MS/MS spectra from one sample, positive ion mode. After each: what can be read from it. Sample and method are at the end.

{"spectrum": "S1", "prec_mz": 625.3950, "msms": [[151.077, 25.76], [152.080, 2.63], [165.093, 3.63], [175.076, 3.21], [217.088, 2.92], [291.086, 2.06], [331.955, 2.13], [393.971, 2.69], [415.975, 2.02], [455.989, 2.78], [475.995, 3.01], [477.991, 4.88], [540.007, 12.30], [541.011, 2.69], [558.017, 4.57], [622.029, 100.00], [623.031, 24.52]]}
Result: Ion formula C34H57O10+; adduct and structure open. This ion alone may not settle the call. Some main peaks are unassigned, so the spectrum may be mixed. RT 380 s.

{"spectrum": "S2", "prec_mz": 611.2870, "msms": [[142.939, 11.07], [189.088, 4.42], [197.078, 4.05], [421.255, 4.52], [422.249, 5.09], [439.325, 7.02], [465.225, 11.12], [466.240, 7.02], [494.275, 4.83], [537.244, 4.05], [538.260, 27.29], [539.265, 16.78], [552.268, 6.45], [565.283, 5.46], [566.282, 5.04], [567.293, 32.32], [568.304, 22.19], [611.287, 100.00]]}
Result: Likely formula C35H38N4O6 ([M+H]+, ion C35H39N4O6+). RT 398 s.
Annotated peaks: 189.088: C7H13N2O4+; 197.078: C5H13N2O6+; 421.255: C31H33O+ (C4H6N4O5 lost); 494.275: C33H36NO3+ (C2H3N3O3 lost); 537.244: C33H33N2O5+ (C2H6N2O lost); 538.260: C34H36NO5+ (CH3N3O lost); 539.265: C32H35N4O4+ (C3H4O2 lost); 565.283: C34H37N4O4+ (CH2O2 lost); 611.287: C35H39N4O6+ precursor

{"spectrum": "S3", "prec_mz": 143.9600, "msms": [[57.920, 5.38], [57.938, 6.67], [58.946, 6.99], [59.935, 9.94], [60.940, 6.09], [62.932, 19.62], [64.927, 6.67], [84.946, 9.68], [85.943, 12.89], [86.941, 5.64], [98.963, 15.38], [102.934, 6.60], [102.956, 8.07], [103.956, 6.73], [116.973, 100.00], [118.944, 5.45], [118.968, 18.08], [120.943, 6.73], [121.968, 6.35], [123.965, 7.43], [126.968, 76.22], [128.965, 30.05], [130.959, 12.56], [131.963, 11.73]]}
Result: Reads as inorganic or metal-containing ion. RT 737 s.

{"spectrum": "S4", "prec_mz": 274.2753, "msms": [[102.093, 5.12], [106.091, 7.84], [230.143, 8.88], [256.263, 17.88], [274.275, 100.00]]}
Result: Ion formula C16H36NO2+; adduct and structure open. A better scan would help confirm this. RT 650 s.

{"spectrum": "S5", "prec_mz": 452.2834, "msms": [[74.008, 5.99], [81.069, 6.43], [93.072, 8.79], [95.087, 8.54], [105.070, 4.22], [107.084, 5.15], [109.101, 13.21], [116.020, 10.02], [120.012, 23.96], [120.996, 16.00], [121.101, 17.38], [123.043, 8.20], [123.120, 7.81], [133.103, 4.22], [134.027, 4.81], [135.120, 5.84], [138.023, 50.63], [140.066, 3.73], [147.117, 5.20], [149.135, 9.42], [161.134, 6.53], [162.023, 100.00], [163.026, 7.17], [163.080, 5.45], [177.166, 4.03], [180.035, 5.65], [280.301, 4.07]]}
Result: [M+H]+ of C25H41NO4S; best candidate, uncertain: CC(=O)NC(CS(=O)CC=C(C)CCC=C(C)CCC=C(C)CCC=C(C)C)C(=O)O. RT 409 s.
Candidates for C25H41NO4S [M+H]+, with the chance of each: 0.50 CC(=O)NC(CS(=O)CC=C(C)CCC=C(C)CCC=C(C)CCC=C(C)C)C(=O)O; 0.50 something else
Annotated peaks: 93.072: C7H9+; 95.087: C7H11+; 105.070: C8H9+; 109.101: C8H13+; 120.012: C3H6NO2S+; 120.996: C3H5O3S+; 133.103: C10H13+; 134.027: C4H8NO2S+; 138.023: C3H8NO3S+; 147.117: C11H15+; 161.134: C12H17+; 162.023: C5H8NO3S+; 163.080: C7H15O2S+; 177.166: C13H21+; 180.035: C5H10NO4S+; 280.301: C19H38N+ (C6H4O4S lost)

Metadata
Species: Mus musculus
MS platform: maXis
Sample metadata: extract: 50% methanol; method: C18 reverse phase, positive ESI, Bruker maXis Impact; time: day 0; sex: female; health: healthy; material: feces; treatment: Salmonella infection
Title: SEED - Mouse Fecal Samples
